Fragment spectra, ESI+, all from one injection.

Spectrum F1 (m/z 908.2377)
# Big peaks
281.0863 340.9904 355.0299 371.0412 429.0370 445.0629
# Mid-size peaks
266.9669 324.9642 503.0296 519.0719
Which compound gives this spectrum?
Likely siloxane background ion. A better scan would help confirm this. RT 1251 s.

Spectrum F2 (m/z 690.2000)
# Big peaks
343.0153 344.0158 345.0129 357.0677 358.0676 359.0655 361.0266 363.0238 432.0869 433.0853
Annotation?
Ranked ion formulas (unconfirmed): C32H36NO16+ (score 0.16, explains 100%). RT 1293 s.

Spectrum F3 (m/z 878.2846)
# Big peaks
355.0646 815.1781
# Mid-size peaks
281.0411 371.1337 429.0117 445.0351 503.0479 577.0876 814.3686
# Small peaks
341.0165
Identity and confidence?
Likely siloxane background ion. A better scan would help confirm this. RT 1175 s.

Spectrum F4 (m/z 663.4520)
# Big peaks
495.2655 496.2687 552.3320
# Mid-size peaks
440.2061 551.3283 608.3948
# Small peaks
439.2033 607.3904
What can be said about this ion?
[M+H]+ of C42H63O4P, probably Tris(2,4-di-tert-butylphenyl)phosphate, CC(C)(C)c1ccc(OP(=O)(Oc2ccc(C(C)(C)C)cc2C(C)(C)C)Oc2ccc(C(C)(C)C)cc2C(C)(C)C)c(C(C)(C)C)c1. Class: Organic phosphoric acids and derivatives. RT 1266 s.
Possible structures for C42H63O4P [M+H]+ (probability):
- 0.82 Tris(2,4-di-tert-butylphenyl)phosphate, CC(C)(C)c1ccc(OP(=O)(Oc2ccc(C(C)(C)C)cc2C(C)(C)C)Oc2ccc(C(C)(C)C)cc2C(C)(C)C)c(C(C)(C)C)c1
- 0.18 something else

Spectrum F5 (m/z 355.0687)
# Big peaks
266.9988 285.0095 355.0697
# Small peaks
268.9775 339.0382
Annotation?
Likely siloxane background ion. RT 1219 s.

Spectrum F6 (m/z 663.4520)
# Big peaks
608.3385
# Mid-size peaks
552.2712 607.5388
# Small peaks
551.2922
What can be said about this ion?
Ion formula C42H64O4P+; adduct and structure open. A better scan would help confirm this. Some main peaks are unassigned, so the spectrum may be mixed. RT 1267 s.

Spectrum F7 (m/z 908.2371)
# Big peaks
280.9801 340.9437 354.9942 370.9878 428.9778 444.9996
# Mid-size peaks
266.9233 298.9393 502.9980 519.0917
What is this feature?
Likely siloxane background ion. A better scan would help confirm this. RT 1231 s.

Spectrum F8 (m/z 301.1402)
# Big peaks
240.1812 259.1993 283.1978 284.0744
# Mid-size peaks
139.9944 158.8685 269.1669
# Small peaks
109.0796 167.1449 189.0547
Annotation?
Ion formula C16H22NaO4+; adduct and structure open. Another ion of the same compound would help confirm this. Some main peaks are unassigned, so the spectrum may be mixed. RT 1226 s.

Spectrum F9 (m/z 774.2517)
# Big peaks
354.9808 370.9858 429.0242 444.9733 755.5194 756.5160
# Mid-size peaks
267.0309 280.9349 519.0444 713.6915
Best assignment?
Likely siloxane background ion. A better scan would help confirm this. RT 1197 s.

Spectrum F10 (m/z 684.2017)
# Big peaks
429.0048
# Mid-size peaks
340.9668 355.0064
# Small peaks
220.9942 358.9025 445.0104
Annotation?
Likely siloxane background ion. A better scan would help confirm this. RT 1288 s.

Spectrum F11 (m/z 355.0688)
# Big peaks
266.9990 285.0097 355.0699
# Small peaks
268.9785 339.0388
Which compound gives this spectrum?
Likely siloxane background ion. RT 1295 s.

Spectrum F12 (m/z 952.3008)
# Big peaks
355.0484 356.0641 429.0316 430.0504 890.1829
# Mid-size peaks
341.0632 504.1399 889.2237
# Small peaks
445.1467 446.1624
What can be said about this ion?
Likely siloxane background ion. A better scan would help confirm this. RT 1260 s.

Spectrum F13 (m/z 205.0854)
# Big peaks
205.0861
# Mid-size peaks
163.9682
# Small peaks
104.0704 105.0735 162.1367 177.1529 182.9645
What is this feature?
Ion formula probably C12H13O3+. A better scan would help confirm this. RT 1228 s.

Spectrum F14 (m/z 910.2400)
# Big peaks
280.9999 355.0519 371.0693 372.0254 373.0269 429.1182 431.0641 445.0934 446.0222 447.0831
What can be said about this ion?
Likely siloxane background ion. A better scan would help confirm this. RT 1253 s.

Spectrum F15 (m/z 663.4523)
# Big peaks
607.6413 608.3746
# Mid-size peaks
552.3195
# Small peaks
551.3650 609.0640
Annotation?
Ion formula C42H64O4P+; adduct and structure open. A better scan would help confirm this. Some main peaks are unassigned, so the spectrum may be mixed. RT 1257 s.

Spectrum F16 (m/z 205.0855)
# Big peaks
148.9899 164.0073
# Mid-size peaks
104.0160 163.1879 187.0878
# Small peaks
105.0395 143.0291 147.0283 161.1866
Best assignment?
Ion formula probably C12H13O3+. A better scan would help confirm this. Some main peaks are unassigned, so the spectrum may be mixed. RT 1206 s.

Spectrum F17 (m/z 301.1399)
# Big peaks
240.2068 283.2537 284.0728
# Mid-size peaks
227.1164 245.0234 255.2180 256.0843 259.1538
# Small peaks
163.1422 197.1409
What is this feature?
Ion formula C16H22NaO4+; adduct and structure open. Another ion of the same compound would help confirm this. Some main peaks are unassigned, so the spectrum may be mixed. RT 1251 s.

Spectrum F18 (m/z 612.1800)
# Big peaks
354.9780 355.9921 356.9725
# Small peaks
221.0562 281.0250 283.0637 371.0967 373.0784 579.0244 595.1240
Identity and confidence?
Likely siloxane background ion. A better scan would help confirm this. RT 1238 s.

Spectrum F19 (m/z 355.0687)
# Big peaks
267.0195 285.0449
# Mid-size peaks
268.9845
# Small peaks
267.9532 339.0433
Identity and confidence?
Likely siloxane background ion. A better scan would help confirm this. RT 1220 s.

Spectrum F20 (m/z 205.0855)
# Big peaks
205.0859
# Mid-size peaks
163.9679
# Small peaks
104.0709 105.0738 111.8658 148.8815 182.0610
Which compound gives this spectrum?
Ion formula probably C12H13O3+. A better scan would help confirm this. RT 1205 s.

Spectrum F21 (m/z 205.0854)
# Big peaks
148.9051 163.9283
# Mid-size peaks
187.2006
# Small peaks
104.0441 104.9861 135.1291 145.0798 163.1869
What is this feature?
Ion formula probably C12H13O3+. A better scan would help confirm this. Some main peaks are unassigned, so the spectrum may be mixed. RT 1238 s.

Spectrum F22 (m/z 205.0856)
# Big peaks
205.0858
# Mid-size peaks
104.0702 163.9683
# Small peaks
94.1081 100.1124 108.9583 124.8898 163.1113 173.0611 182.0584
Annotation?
Ion formula probably C12H13O3+. A better scan would help confirm this. RT 1187 s.

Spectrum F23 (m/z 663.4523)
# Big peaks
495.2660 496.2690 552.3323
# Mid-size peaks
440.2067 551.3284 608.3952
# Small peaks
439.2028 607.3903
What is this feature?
[M+H]+ of C42H63O4P, probably Tris(2,4-di-tert-butylphenyl)phosphate, CC(C)(C)c1ccc(OP(=O)(Oc2ccc(C(C)(C)C)cc2C(C)(C)C)Oc2ccc(C(C)(C)C)cc2C(C)(C)C)c(C(C)(C)C)c1. Class: Organic phosphoric acids and derivatives. RT 1256 s.
Possible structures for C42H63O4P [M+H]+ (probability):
- 0.82 Tris(2,4-di-tert-butylphenyl)phosphate, CC(C)(C)c1ccc(OP(=O)(Oc2ccc(C(C)(C)C)cc2C(C)(C)C)Oc2ccc(C(C)(C)C)cc2C(C)(C)C)c(C(C)(C)C)c1
- 0.18 something else

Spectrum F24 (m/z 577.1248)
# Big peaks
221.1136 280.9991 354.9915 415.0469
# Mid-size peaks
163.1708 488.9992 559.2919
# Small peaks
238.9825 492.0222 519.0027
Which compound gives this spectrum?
Likely siloxane background ion. A better scan would help confirm this. RT 1220 s.

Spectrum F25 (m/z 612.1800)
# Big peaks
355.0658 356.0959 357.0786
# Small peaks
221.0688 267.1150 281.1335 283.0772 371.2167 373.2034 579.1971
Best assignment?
Likely siloxane background ion. A better scan would help confirm this. RT 1228 s.

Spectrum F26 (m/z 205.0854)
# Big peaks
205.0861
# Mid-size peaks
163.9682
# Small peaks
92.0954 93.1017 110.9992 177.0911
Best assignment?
Mass differences fit CO to 177.0911. Ion formula probably C12H13O3+. A better scan would help confirm this. RT 1195 s.

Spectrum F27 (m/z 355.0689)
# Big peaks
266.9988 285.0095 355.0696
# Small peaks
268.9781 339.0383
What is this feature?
Likely siloxane background ion. RT 1211 s.

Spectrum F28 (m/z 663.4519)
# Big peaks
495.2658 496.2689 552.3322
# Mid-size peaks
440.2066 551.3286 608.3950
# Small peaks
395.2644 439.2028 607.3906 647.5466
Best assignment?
[M+H]+ of C42H63O4P, probably Tris(2,4-di-tert-butylphenyl)phosphate, CC(C)(C)c1ccc(OP(=O)(Oc2ccc(C(C)(C)C)cc2C(C)(C)C)Oc2ccc(C(C)(C)C)cc2C(C)(C)C)c(C(C)(C)C)c1. Class: Organic phosphoric acids and derivatives. RT 1279 s.
Possible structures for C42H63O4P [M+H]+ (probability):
- 0.82 Tris(2,4-di-tert-butylphenyl)phosphate, CC(C)(C)c1ccc(OP(=O)(Oc2ccc(C(C)(C)C)cc2C(C)(C)C)Oc2ccc(C(C)(C)C)cc2C(C)(C)C)c(C(C)(C)C)c1
- 0.18 something else

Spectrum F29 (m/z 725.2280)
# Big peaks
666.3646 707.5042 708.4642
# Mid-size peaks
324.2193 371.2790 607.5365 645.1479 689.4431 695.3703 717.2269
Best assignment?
Ion formula probably C33H41O18+. A better scan would help confirm this. Some main peaks are unassigned, so the spectrum may be mixed. RT 1291 s.

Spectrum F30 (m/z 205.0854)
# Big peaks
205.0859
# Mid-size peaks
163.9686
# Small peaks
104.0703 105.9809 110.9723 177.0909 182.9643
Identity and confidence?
Mass differences fit CO to 177.0909. Ion formula probably C12H13O3+. A better scan would help confirm this. RT 1238 s.

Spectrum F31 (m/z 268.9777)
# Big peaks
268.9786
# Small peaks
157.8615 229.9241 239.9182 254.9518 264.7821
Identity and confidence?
Likely inorganic or metal-containing ion. A better scan would help confirm this. RT 1221 s.

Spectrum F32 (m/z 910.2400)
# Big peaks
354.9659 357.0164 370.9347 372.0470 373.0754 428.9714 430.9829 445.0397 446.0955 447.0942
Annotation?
Likely siloxane background ion. A better scan would help confirm this. RT 1244 s.

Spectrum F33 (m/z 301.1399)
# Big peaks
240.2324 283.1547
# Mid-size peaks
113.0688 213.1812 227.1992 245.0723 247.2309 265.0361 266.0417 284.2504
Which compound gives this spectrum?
Ion formula C16H22NaO4+; adduct and structure open. Another ion of the same compound would help confirm this. Some main peaks are unassigned, so the spectrum may be mixed. RT 1185 s.

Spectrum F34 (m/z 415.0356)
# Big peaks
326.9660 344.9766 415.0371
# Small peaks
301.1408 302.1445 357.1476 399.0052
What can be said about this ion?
Likely inorganic or metal-containing ion. RT 1222 s.

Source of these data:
Acquired on: LTQ Velos ETD
Run type: blank
Method: LC-MS/MS lipidomics, positive mode
Study: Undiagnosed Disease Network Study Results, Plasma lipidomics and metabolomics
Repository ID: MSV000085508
